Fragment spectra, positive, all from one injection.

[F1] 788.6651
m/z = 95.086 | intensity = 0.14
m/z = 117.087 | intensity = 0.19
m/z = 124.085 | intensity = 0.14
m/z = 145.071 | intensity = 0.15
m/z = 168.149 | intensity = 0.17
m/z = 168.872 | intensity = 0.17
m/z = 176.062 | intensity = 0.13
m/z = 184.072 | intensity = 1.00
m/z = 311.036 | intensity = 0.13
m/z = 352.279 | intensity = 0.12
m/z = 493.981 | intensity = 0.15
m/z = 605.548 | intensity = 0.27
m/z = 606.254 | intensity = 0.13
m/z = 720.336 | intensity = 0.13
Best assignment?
Low-mass fragments fit 95.086 C7H11+. Observed at 7.2 min.

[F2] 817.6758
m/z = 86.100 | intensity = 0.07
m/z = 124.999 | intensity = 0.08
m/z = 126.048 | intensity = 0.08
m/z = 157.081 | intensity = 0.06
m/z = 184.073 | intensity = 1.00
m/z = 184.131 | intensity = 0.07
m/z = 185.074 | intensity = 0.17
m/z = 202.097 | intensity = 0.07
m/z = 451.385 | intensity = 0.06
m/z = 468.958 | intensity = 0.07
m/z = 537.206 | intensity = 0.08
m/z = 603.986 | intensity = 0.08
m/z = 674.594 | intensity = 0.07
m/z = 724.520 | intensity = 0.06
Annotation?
Likely formula C46H90NO7P ([M+NH4]+, ion C46H94N2O7P+). Estimated probability 0.74. Observed at 7.2 min.
Annotated peaks: 451.385 C27H51N2O3+; 184.131 C10H18NO2+

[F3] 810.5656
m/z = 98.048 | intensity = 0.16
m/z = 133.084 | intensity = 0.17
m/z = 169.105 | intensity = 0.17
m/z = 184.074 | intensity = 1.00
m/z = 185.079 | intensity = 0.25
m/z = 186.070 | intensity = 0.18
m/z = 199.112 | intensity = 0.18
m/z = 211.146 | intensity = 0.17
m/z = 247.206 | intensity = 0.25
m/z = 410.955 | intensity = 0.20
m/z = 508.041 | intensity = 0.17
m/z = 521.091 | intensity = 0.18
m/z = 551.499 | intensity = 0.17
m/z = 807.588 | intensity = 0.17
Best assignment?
Tentative composition C45H81NO9P+. Observed at 7.3 min.
Annotated peaks: 551.499 C35H67O4+; 247.206 C17H27O+; 199.112 C14H15O+

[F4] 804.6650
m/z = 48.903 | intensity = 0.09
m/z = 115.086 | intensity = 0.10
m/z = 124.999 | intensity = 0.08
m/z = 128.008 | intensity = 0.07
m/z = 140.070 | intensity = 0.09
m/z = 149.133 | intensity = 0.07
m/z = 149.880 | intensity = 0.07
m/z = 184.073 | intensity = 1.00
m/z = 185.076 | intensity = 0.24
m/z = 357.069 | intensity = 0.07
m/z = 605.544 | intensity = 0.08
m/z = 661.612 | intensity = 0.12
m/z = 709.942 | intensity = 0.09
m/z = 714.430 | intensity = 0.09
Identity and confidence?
Tentative composition C45H92N2O7P+. What was isolated is the M+1 isotope of that ion. Estimated probability 0.61. Observed at 7.5 min.

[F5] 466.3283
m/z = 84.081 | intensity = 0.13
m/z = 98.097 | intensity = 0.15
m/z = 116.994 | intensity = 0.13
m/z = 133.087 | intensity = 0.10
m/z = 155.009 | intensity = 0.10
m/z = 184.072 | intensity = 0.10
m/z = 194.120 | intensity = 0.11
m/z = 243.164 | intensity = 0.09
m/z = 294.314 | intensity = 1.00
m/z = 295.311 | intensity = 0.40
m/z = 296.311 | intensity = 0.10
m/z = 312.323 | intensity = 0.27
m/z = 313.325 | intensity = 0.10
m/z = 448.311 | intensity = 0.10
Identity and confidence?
A weak lead: LPE O-18:1, C23H48NO6P, [M+H]+. Estimated probability 0.57. Observed at 7.6 min.
Annotated peaks: 312.323 C20H42NO+; 294.314 C20H40N+; 155.009 C3H8O5P+; 98.097 C6H12N+; 84.081 C5H10N+

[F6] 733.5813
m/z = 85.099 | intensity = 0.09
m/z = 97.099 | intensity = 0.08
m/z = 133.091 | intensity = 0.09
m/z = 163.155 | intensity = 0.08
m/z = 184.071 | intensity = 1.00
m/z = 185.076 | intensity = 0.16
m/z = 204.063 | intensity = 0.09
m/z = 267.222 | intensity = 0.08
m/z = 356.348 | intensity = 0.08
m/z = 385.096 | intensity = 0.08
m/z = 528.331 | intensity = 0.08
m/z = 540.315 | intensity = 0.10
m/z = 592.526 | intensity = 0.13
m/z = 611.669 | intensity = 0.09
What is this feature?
Tentative composition C40H82N2O7P+. Estimated probability 0.62. Observed at 7.6 min.
Annotated peaks: 592.526 C37H70NO4+; 356.348 C22H46NO2+; 204.063 C4H15NO6P+

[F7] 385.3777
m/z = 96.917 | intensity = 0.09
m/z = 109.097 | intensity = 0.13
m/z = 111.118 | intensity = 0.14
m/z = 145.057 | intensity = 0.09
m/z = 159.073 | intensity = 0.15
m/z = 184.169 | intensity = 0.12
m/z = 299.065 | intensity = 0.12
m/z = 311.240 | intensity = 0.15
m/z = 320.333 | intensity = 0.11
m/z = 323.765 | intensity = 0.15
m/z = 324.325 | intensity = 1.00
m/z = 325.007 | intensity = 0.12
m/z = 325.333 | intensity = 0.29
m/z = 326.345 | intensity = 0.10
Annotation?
Tentative composition C23H49N2O2+. This scan alone may not settle the call. Estimated probability 0.71. Observed at 7.6 min.
Annotated peaks: 324.325 C21H42NO+ loss of C2H7NO; 320.333 C22H42N+ loss of CH7NO2; 184.169 C11H22NO+
Ranked candidates for C23H48N2O2 [M+H]+: N,N-dimethyl-3-(octadecanoylamino)propan-1-amine oxide, CCCCCCCCCCCCCCCCCC(=O)NCCC[N+](C)(C)[O-]: 31%; other: 69%

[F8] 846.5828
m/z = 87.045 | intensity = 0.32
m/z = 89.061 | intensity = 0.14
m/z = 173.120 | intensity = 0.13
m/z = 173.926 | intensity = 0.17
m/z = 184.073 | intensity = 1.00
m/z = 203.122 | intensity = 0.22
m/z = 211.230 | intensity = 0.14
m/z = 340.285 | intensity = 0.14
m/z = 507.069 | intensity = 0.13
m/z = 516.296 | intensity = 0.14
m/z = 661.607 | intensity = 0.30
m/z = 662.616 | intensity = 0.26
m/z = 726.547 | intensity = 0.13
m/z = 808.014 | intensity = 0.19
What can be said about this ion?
Tentative composition C47H86KNO7P+. Another ion of the same compound would help confirm this. Estimated probability 0.50. Observed at 7.9 min.
Annotated peaks: 516.296 C28H48KNO3P+; 340.285 C20H38NO3+; 87.045 C4H7O2+

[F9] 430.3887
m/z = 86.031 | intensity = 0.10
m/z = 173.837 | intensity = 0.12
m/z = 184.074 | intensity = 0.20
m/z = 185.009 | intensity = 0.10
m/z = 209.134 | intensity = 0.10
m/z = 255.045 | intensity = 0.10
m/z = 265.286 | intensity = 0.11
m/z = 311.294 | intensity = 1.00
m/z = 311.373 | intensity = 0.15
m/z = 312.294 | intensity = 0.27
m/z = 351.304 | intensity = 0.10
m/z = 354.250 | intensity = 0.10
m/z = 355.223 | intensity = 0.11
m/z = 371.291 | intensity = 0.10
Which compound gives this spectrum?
Tentative composition C25H52NO4+. Observed at 7.9 min.

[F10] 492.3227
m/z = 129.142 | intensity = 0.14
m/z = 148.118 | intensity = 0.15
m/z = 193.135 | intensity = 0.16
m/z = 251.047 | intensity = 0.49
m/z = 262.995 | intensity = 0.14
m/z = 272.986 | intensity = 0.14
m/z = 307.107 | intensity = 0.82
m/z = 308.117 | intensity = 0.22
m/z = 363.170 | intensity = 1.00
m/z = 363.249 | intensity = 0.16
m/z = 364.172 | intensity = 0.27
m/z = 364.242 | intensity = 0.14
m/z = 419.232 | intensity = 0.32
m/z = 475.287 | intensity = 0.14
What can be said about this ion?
Tentative composition C28H47NO4P+. Another ion of the same compound would help confirm this. Observed at 8.3 min.

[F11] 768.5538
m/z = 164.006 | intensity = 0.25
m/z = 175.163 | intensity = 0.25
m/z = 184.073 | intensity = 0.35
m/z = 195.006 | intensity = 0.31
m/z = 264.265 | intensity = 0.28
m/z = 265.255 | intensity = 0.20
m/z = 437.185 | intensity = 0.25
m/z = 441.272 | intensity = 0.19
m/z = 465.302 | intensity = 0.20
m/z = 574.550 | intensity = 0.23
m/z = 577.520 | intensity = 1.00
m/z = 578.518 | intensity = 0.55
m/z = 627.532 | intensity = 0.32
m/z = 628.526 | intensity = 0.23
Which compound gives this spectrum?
Tentative composition C43H79NO8P+. Estimated probability 0.57. Observed at 8.4 min.
Annotated peaks: 628.526 C40H70NO4+; 627.532 C41H71O4+; 441.272 C24H42O5P+

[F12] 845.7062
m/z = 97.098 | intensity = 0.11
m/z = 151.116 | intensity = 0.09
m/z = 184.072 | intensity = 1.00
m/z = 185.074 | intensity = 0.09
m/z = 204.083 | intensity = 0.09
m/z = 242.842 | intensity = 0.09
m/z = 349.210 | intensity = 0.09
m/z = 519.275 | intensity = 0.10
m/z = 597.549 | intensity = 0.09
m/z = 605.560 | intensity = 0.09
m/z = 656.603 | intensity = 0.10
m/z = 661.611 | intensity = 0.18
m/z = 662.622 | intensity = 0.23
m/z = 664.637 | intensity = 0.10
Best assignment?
A weak lead: PC O-40:2, C48H94NO7P, [M+NH4]+. This scan alone may not settle the call. Estimated probability 0.69. Observed at 8.4 min.
Annotated peaks: 664.637 C46H82NO+

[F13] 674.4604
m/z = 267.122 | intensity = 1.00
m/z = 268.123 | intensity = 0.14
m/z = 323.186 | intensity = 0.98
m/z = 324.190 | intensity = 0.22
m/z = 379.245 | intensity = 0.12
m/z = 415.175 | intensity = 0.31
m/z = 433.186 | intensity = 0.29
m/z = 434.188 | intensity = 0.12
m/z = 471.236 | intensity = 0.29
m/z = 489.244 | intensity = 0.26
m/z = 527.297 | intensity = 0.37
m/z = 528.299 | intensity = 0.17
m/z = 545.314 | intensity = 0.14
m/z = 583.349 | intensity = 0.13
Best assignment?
[M+NH4]+ of C39H60O8, probably CC(C)(C)c1cc(CCC(=O)OCC(CO)(CO)COC(=O)CCc2cc(C(C)(C)C)c(O)c(C(C)(C)C)c2)cc(C(C)(C)C)c1O. Estimated probability 0.76. Observed at 8.5 min.
Annotated peaks: 489.244 C27H37O8+; 433.186 C23H29O8+; 379.245 C22H35O5+; 323.186 C18H27O5+; 267.122 C14H19O5+
Ranked candidates for C39H60O8 [M+NH4]+: CC(C)(C)c1cc(CCC(=O)OCC(CO)(CO)COC(=O)CCc2cc(C(C)(C)C)c(O)c(C(C)(C)C)c2)cc(C(C)(C)C)c1O: 76%; other: 24%

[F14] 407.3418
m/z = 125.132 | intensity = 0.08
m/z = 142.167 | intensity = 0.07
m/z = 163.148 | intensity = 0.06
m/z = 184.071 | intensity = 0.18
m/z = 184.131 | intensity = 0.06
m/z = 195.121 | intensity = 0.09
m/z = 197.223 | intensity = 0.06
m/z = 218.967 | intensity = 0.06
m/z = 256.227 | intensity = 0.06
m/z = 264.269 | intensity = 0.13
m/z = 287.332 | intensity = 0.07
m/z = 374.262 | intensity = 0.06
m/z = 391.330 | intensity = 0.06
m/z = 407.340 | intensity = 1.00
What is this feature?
Low-mass fragments fit 163.148 C12H19+, 125.132 C9H17+. Observed at 8.6 min.

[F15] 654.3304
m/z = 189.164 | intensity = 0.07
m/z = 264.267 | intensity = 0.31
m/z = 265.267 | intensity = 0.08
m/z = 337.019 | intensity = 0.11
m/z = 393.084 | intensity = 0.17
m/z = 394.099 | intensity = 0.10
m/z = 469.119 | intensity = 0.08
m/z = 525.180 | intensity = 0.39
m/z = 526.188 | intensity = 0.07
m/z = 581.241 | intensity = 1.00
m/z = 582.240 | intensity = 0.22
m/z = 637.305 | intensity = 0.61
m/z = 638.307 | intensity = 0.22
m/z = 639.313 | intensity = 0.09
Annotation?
Tentative composition C33H54NO8P2+. The call may need more than this one scan. Estimated probability 0.64. Observed at 8.6 min.
Annotated peaks: 637.305 C33H51O8P2+ loss of NH3; 582.240 C28H42NO8P2+ loss of C5H12; 581.241 C29H43O8P2+ loss of C4H11N; 525.180 C25H35O8P2+; 469.119 C21H27O8P2+; 394.099 C18H22NO5P2+; 393.084 C15H23O8P2+; 264.267 C18H34N+; 189.164 C14H21+

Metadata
Source given for the study: Homo sapiens
Acquired on: maXis
Preparation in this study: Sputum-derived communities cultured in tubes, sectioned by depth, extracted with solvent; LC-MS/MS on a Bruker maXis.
This injection: material: sputum culture section
Dataset: 3D WinCF Tubes
